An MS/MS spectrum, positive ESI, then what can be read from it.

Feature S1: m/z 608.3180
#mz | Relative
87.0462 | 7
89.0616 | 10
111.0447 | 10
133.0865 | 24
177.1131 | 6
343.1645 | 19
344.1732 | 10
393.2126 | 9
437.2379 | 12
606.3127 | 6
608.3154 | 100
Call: Best ion formula, uncertain: C33H43N4O7+. What was isolated is the M+1 isotope of that ion. Estimated probability 0.68. RT 229 s.

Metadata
Sample origin: Homo sapiens
Instrument: impact
Material: feces
Clinical group: Crohn's disease
Treatment: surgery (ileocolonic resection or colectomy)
Project: SEED Grants - IBD Fecal
